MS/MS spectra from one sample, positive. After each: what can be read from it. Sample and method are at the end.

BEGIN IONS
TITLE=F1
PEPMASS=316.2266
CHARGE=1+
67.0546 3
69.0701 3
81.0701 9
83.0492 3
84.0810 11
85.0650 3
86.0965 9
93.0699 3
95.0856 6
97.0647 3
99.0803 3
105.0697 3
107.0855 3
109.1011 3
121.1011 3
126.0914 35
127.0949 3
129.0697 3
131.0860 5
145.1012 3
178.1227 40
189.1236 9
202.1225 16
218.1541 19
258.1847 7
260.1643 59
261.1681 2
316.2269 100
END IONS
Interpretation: Ion C20H30NO2+, likely [M+H]+ of C20H29NO2; structure open. (p = 0.82). tR 4.0 min.
Peak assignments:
316.2269: C20H30NO2+ (precursor)
260.1643: C16H22NO2+ (C4H8 lost)
258.1847: C17H24NO+ (C3H6O lost)
218.1541: C14H20NO+ (C6H10O lost)
202.1225: C13H16NO+
178.1227: C11H16NO+
145.1012: C11H13+
131.0860: C10H11+
129.0697: C10H9+
126.0914: C7H12NO+
121.1011: C9H13+
109.1011: C8H13+
107.0855: C8H11+
105.0697: C8H9+
99.0803: C6H11O+
97.0647: C6H9O+
95.0856: C7H11+
93.0699: C7H9+
86.0965: C5H12N+
85.0650: C5H9O+
84.0810: C5H10N+
83.0492: C5H7O+
81.0701: C6H9+
69.0701: C5H9+
67.0546: C5H7+

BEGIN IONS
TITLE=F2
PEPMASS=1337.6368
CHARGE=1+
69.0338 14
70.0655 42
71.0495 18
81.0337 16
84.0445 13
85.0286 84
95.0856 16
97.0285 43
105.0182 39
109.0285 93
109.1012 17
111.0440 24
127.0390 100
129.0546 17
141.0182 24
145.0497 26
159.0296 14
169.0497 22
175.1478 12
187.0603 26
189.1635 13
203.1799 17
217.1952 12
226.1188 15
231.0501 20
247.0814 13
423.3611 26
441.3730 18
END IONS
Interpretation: Fragments with one fitting formula: 127.0390 C6H7O3+, 109.1012 C8H13+, 105.0182 C3H5O4+, 97.0285 C5H5O2+, 95.0856 C7H11+, 85.0286 C4H5O2+, 84.0445 C4H6NO+, 81.0337 C5H5O+, 71.0495 C4H7O+, 70.0655 C4H8N+, 69.0338 C4H5O+. No confident formula. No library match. tR 4.0 min.

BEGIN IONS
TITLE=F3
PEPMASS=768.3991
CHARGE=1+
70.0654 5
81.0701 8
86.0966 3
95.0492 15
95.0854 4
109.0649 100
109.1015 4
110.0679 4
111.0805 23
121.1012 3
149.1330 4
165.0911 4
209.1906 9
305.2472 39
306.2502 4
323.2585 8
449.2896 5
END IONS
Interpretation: Fragments with one fitting formula: 109.0649 C7H9O+, 81.0701 C6H9+. No confident formula. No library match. tR 4.1 min.

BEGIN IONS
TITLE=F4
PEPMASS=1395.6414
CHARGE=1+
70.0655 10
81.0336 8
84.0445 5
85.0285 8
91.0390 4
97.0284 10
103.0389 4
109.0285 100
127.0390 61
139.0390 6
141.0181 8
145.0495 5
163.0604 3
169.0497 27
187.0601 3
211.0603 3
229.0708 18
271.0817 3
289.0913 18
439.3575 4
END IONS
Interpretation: Fragments with one fitting formula: 109.0285 C6H5O2+, 85.0285 C4H5O2+, 81.0336 C5H5O+, 70.0655 C4H8N+. No confident formula. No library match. tR 4.2 min.

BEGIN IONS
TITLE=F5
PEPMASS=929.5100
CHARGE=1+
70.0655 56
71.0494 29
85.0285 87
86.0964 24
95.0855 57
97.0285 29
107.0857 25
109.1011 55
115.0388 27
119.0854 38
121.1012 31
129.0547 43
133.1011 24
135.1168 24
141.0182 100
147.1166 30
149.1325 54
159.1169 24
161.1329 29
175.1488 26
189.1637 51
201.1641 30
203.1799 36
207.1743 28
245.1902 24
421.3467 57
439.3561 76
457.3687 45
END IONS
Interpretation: Fragments with one fitting formula: 161.1329 C12H17+, 159.1169 C12H15+, 149.1325 C11H17+, 147.1166 C11H15+, 135.1168 C10H15+, 133.1011 C10H13+, 121.1012 C9H13+, 119.0854 C9H11+, 115.0388 C5H7O3+, 109.1011 C8H13+, 107.0857 C8H11+, 97.0285 C5H5O2+, 95.0855 C7H11+, 86.0964 C5H12N+, 85.0285 C4H5O2+, 71.0494 C4H7O+, 70.0655 C4H8N+. No confident formula. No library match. tR 4.2 min.

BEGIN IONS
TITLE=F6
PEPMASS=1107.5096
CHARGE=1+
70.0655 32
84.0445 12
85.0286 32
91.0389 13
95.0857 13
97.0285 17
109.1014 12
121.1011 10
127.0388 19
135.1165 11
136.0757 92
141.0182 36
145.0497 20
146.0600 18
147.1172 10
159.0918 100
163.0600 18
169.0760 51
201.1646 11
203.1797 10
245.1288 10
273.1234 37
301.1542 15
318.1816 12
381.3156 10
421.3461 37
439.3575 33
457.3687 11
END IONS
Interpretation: Ion formula probably C56H71N10O14+. (p = 0.78). tR 4.2 min.
Peak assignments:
457.3687: C30H49O3+
439.3575: C30H47O2+
421.3461: C30H45O+
381.3156: C27H41O+
318.1816: C17H24N3O3+
301.1542: C17H21N2O3+
273.1234: C15H17N2O3+
245.1288: C14H17N2O2+
203.1797: C15H23+
201.1646: C15H21+
169.0760: C11H9N2+
163.0600: C6H11O5+
159.0918: C10H11N2+
147.1172: C11H15+
146.0600: C9H8NO+
145.0497: C6H9O4+
141.0182: C6H5O4+
136.0757: C8H10NO+
135.1165: C10H15+
127.0388: C6H7O3+
121.1011: C9H13+
109.1014: C8H13+
97.0285: C5H5O2+
95.0857: C7H11+
91.0389: C3H7O3+
85.0286: C4H5O2+
84.0445: C4H6NO+
70.0655: C4H8N+

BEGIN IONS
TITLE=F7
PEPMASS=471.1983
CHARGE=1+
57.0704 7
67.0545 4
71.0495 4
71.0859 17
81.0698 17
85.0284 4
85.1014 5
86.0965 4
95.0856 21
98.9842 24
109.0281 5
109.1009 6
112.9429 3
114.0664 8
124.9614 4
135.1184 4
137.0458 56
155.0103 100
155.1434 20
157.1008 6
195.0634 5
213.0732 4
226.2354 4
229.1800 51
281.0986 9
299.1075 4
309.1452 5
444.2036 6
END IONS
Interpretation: Fragments with one fitting formula: 157.1008 C12H13+, 155.1434 C10H19O+, 109.1009 C8H13+, 95.0856 C7H11+, 81.0698 C6H9+, 71.0859 C5H11+, 57.0704 C4H9+. No confident formula. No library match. tR 4.2 min.

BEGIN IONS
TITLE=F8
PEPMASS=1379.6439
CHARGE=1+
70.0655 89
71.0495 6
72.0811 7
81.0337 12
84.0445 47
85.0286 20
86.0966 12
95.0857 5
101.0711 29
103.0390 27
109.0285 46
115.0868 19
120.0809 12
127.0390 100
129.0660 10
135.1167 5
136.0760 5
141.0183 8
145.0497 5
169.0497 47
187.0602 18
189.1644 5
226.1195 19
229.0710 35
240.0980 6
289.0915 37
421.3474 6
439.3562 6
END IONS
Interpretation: Fragments with one fitting formula: 136.0760 C8H10NO+, 129.0660 C5H9N2O2+, 127.0390 C6H7O3+, 120.0809 C8H10N+, 115.0868 C5H11N2O+, 109.0285 C6H5O2+, 103.0390 C4H7O3+, 101.0711 C4H9N2O+, 86.0966 C5H12N+, 85.0286 C4H5O2+, 84.0445 C4H6NO+, 81.0337 C5H5O+, 72.0811 C4H10N+, 71.0495 C4H7O+, 70.0655 C4H8N+. No confident formula. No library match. tR 4.3 min.

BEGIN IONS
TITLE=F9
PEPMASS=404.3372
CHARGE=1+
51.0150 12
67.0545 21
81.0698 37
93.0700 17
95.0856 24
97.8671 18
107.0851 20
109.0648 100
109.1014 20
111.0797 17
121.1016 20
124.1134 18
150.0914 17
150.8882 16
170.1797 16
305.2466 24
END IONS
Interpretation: Formula candidates: C22H46NO5+ (74% of fragment height). Under C22H46NO5+: assigned ions: 305.2466 C20H33O2+, 150.0914 C9H12NO+, 121.1016 C9H13+, 111.0797 C7H11O+, 109.1014 C8H13+, 109.0648 C7H9O+, 107.0851 C8H11+, 95.0856 C7H11+, 93.0700 C7H9+, 81.0698 C6H9+, 67.0545 C5H7+. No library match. tR 4.3 min.

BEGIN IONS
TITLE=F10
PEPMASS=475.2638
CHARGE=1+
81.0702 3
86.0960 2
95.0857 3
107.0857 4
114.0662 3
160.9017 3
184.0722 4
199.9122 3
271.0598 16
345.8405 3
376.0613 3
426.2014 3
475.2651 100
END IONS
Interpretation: Fragments with one fitting formula: 114.0662 C4H8N3O+, 107.0857 C8H11+, 95.0857 C7H11+, 86.0960 C5H12N+, 81.0702 C6H9+. No confident formula. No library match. tR 4.3 min.

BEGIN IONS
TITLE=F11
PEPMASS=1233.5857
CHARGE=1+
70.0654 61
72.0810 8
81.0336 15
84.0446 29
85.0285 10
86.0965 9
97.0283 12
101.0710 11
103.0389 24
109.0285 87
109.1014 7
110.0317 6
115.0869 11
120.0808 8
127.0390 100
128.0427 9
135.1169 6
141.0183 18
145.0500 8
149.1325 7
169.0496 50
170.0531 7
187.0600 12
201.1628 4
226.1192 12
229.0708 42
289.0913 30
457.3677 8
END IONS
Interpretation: Fragments with one fitting formula: 149.1325 C11H17+, 135.1169 C10H15+, 120.0808 C8H10N+, 115.0869 C5H11N2O+, 109.1014 C8H13+, 109.0285 C6H5O2+, 103.0389 C4H7O3+, 101.0710 C4H9N2O+, 86.0965 C5H12N+, 85.0285 C4H5O2+, 84.0446 C4H6NO+, 81.0336 C5H5O+, 72.0810 C4H10N+, 70.0654 C4H8N+. No confident formula. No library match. tR 4.4 min.

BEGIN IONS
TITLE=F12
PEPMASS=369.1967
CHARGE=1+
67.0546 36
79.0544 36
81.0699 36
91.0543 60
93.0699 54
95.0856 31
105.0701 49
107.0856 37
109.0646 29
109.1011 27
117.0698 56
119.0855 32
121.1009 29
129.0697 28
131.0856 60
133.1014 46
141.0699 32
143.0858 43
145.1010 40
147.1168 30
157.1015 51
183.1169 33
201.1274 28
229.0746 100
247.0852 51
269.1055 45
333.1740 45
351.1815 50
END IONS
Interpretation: Fragments with one fitting formula: 157.1015 C12H13+, 147.1168 C11H15+, 145.1010 C11H13+, 143.0858 C11H11+, 141.0699 C11H9+, 133.1014 C10H13+, 131.0856 C10H11+, 129.0697 C10H9+, 121.1009 C9H13+, 119.0855 C9H11+, 117.0698 C9H9+, 109.1011 C8H13+, 107.0856 C8H11+, 105.0701 C8H9+, 95.0856 C7H11+, 93.0699 C7H9+, 91.0543 C7H7+, 81.0699 C6H9+, 79.0544 C6H7+, 67.0546 C5H7+. No confident formula. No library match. tR 4.4 min.

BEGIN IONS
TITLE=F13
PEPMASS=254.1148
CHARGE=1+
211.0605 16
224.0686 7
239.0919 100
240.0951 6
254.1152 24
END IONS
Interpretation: Ion C14H17NNaO2+, likely [M+Na]+ of C14H17NO2; structure open. Another ion of the same compound would help confirm this. (p = 0.75). tR 4.4 min.
Peak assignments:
254.1152: C14H17NNaO2+ (precursor)
239.0919: C13H14NNaO2+•
224.0686: C12H11NNaO2+ (C2H6 lost)
211.0605: C11H10NNaO2+•

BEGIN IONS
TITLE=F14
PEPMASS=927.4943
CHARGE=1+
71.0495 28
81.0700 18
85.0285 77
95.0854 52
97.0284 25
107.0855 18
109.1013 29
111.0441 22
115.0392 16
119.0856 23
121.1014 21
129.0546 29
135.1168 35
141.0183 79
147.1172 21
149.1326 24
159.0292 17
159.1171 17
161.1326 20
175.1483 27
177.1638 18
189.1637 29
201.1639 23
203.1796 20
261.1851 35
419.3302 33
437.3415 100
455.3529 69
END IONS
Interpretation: Fragments with one fitting formula: 161.1326 C12H17+, 159.1171 C12H15+, 149.1326 C11H17+, 147.1172 C11H15+, 135.1168 C10H15+, 121.1014 C9H13+, 119.0856 C9H11+, 115.0392 C5H7O3+, 109.1013 C8H13+, 107.0855 C8H11+, 95.0854 C7H11+, 85.0285 C4H5O2+, 81.0700 C6H9+, 71.0495 C4H7O+. No confident formula. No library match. tR 4.4 min.

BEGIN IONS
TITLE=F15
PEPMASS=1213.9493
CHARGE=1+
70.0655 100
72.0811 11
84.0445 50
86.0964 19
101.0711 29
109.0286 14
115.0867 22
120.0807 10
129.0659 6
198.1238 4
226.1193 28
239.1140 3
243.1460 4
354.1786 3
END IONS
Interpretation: Fragments with one fitting formula: 129.0659 C5H9N2O2+, 120.0807 C8H10N+, 115.0867 C5H11N2O+, 109.0286 C6H5O2+, 101.0711 C4H9N2O+, 86.0964 C5H12N+, 84.0445 C4H6NO+, 72.0811 C4H10N+, 70.0655 C4H8N+. No confident formula. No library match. tR 4.5 min.

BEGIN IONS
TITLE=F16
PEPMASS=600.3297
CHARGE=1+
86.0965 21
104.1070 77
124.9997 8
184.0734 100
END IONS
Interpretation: Ion C30H51NO9P+, likely [M+H]+ of C30H50NO9P; structure open. Likely class: Glycerophospholipids. (p = 0.72). tR 4.5 min.
Peak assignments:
184.0734: C5H15NO4P+
124.9997: C2H6O4P+
104.1070: C5H14NO+
86.0965: C5H12N+

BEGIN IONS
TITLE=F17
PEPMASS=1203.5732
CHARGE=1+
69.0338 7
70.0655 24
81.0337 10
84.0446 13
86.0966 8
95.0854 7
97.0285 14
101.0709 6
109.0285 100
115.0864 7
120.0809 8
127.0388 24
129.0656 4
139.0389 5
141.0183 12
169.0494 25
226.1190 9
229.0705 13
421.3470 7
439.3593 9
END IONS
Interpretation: Fragments with one fitting formula: 120.0809 C8H10N+, 115.0864 C5H11N2O+, 109.0285 C6H5O2+, 101.0709 C4H9N2O+, 97.0285 C5H5O2+, 95.0854 C7H11+, 86.0966 C5H12N+, 84.0446 C4H6NO+, 81.0337 C5H5O+, 70.0655 C4H8N+, 69.0338 C4H5O+. No confident formula. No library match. tR 4.5 min.

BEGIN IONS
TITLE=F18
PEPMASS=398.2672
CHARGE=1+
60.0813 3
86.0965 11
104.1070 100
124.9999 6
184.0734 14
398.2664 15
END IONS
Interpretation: A weak lead: LPC O-10:0, C18H40NO6P, [M+H]+. (p = 0.57). tR 4.5 min.
Peak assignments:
398.2664: C18H41NO6P+ (precursor)
184.0734: C5H15NO4P+
124.9999: C2H6O4P+
104.1070: C5H14NO+
86.0965: C5H12N+

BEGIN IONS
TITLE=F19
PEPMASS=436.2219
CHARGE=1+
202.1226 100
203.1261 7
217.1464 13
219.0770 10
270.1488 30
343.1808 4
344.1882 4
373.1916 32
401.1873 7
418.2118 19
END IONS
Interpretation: Likely the lipid LPC O-10:0 (C18H40NO6P, [M+K]+). Another ion of the same compound would help confirm this. (p = 0.71). tR 4.5 min.
Peak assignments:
418.2118: C18H38KNO5P+ (H2O lost)
401.1873: C18H35KO5P+ (H2O + NH3 lost)
373.1916: C17H35KO4P+ (CH5NO2 lost)
217.1464: C14H19NO+•
202.1226: C13H16NO+
